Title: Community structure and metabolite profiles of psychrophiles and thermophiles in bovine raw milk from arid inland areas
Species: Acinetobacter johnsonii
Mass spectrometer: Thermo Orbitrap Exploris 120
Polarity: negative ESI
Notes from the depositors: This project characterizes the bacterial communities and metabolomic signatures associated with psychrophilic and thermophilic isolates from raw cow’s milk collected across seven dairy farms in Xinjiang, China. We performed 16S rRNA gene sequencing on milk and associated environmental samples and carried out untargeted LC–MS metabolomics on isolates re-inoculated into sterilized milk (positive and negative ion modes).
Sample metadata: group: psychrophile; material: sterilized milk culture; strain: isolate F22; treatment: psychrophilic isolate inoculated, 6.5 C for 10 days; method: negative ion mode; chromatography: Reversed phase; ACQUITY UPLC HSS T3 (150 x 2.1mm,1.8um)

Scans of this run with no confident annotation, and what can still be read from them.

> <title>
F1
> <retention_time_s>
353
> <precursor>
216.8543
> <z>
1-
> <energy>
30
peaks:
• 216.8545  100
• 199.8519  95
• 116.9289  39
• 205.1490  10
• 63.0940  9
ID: Reads as inorganic or metal-containing ion. (p = 0.65)

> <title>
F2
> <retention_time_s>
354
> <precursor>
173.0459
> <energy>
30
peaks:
• 173.0465  100 (C7H9O5- precursor)
• 154.9476  93
• 111.0455  80 (C6H7O2- (loss of CH2O3))
• 129.0561  74 (C6H9O3- (loss of CO2))
• 85.0299  48 (C4H5O2- (loss of C3H4O3))
• 129.0202  29 (C5H5O4- (loss of C2H4O))
• 101.0251  22 (C4H5O3- (loss of C3H4O2))
• 85.0664  20 (C5H9O- (loss of C2O4))
• 59.0140  18 (C2H3O2-)
• 145.0512  18 (C6H9O4- (loss of CO))
• 136.8618  9
• 159.0851  8
• 111.0977  7
• 67.0561  7 (C5H7-)
• 158.1958  7
ID: Ion C7H9O5-, likely [M-H]- of C7H10O5; structure open. (p = 0.98).
Chance of each structure for C7H10O5 [M-H]-: 2-Oxoheptanedioic acid, O=C(O)CCCCC(=O)C(=O)O (30%); C=C(C(=O)O)C(O)CCC(=O)O (in silico) (5%); 2-(2-oxoethyl)pentanedioic acid, O=CCC(CCC(=O)O)C(=O)O (4%); O=C(O)CCC1OC(=O)CC1O (in silico) (3%); something else (58%)

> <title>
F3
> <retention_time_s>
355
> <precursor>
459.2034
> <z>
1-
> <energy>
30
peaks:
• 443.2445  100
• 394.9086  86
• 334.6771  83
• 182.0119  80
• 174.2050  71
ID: Best ion formula, uncertain: C25H31O8-. Much of the strong signal is not assigned to this ion.

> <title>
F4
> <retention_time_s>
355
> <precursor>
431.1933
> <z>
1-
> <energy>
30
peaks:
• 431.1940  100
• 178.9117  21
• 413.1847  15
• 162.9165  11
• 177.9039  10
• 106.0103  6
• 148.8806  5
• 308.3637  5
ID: Best ion formula, uncertain: C20H31O10-. This scan alone may not settle the call.

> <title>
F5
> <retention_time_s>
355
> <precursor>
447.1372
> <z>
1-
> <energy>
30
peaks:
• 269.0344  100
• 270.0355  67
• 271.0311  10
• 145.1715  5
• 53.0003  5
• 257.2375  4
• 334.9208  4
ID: Formula candidates: C16H23N4O11-, score 0.11. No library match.

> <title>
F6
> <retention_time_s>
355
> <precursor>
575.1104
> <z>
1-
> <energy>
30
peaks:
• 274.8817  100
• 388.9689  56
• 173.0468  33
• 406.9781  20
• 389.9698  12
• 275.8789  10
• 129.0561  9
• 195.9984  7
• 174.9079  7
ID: Reads as inorganic or metal-containing ion. (p = 0.80) The spectrum may be mixed.

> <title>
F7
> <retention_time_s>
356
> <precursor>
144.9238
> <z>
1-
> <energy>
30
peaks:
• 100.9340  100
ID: Reads as inorganic or metal-containing ion. (p = 0.80)

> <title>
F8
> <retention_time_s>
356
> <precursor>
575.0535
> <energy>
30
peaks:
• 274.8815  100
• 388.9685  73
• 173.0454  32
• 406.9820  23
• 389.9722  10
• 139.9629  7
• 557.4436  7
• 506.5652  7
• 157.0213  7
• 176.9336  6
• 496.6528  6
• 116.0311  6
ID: Reads as inorganic or metal-containing ion. (p = 0.80) The spectrum may be mixed.

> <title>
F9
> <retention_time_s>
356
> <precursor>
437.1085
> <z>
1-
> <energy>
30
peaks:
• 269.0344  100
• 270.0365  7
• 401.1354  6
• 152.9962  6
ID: Formula candidates: C14H22N4O10P-, score 0.27. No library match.

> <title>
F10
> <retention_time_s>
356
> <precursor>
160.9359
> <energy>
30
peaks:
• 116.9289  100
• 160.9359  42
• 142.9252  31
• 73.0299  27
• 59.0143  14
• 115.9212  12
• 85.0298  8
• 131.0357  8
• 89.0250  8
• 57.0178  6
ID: Reads as inorganic or metal-containing ion. (p = 0.80)

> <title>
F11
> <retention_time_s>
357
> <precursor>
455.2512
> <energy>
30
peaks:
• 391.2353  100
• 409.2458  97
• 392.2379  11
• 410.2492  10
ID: Losses from the precursor: CH2O2 to 409.2458, CH2O2 + H2O to 391.2353. No formula scored well. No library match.

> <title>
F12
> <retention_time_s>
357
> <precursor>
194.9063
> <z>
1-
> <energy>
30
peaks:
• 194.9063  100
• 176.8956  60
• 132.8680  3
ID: Reads as inorganic or metal-containing ion. This scan alone may not settle the call. (p = 0.78)

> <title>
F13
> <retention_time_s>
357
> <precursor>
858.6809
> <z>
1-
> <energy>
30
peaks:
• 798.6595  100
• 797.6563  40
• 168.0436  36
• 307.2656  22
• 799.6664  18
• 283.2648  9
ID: Best ion formula, uncertain: C48H94N2O8P-. The selected precursor is its M+1 isotope peak.

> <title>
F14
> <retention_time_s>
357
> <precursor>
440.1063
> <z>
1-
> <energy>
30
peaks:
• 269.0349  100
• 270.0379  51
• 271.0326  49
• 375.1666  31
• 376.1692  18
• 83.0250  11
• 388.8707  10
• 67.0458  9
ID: Formula candidates: C19H23ClN3O5S-, score 0.45. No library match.

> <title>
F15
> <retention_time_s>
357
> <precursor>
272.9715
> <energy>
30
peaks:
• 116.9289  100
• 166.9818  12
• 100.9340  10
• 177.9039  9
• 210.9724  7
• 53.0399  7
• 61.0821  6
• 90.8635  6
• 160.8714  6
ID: Reads as inorganic or metal-containing ion. (p = 0.80)

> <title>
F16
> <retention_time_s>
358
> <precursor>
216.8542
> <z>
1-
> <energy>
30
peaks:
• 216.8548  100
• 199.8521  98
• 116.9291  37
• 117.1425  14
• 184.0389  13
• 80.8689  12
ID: Reads as inorganic or metal-containing ion. (p = 0.65)

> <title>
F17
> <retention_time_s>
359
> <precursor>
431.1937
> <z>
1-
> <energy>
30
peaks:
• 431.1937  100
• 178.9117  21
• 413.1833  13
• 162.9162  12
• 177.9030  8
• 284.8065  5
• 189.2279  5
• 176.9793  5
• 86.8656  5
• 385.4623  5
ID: Best ion formula, uncertain: C20H31O10-. This scan alone may not settle the call.

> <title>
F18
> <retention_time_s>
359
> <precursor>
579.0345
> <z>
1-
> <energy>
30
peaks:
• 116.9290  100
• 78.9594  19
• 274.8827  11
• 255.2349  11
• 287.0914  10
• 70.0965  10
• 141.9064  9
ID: Reads as inorganic or metal-containing ion. This scan alone may not settle the call. (p = 0.78)

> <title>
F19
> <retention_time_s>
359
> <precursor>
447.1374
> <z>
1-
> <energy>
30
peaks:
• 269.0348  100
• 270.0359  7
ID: Formula candidates: C16H23N4O11-, score 0.55; C25H20FN2O5-, score 0.44. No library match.

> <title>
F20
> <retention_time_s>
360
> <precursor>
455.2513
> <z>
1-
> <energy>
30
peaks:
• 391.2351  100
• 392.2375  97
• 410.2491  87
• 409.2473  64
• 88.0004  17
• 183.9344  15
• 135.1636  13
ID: Losses from the precursor: CH2O2 to 409.2473, CH2O2 + H2O to 391.2351. No formula scored well. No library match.

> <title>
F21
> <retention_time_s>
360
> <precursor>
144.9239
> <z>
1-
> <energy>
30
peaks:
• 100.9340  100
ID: Reads as inorganic or metal-containing ion. This scan alone may not settle the call. (p = 0.78)

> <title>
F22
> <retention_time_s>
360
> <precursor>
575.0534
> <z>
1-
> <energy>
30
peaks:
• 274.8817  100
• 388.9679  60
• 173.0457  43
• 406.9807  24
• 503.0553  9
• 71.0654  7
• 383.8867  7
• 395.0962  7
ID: Reads as inorganic or metal-containing ion. (p = 0.80) The spectrum may be mixed.

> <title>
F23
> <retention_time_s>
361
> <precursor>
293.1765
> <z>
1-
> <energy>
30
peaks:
• 236.1053  100 (C13H16O4-•)
• 221.1553  79 (C14H21O2- (loss of C3H4O2))
• 220.1487  22
• 274.8812  15
• 293.1801  13 (C17H25O4- precursor)
• 233.1058  13
• 165.9567  12
• 205.9387  9
• 274.2979  9
• 84.9116  9
ID: The ion is C17H25O4-. This scan alone may not settle the call. (p = 0.98).
Chance of each structure for C17H26O4 [M-H]-: ethyl 2,5-ditert-butyl-3,4-dihydroxybenzoate, CCOC(=O)c1cc(C(C)(C)C)c(O)c(O)c1C(C)(C)C (4%); CC(C)(C)C1=CC(O)(CCC(=O)O)C=C(C(C)(C)C)C1=O (4%); (3,5-ditert-butyl-4-hydroxyphenyl) 3-hydroxypropanoate, CC(C)(C)c1cc(OC(=O)CCO)cc(C(C)(C)C)c1O (3%); something else (89%)

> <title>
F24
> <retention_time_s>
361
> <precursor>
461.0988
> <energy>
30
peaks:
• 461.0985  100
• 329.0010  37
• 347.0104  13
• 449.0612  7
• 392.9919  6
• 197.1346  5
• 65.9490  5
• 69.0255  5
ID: Formula candidates: C16H21N4O10S-, score 0.33. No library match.

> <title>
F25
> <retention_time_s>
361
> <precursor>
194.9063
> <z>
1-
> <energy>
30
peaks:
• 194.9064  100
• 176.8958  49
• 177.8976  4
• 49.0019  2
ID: Reads as inorganic or metal-containing ion. (p = 0.65)
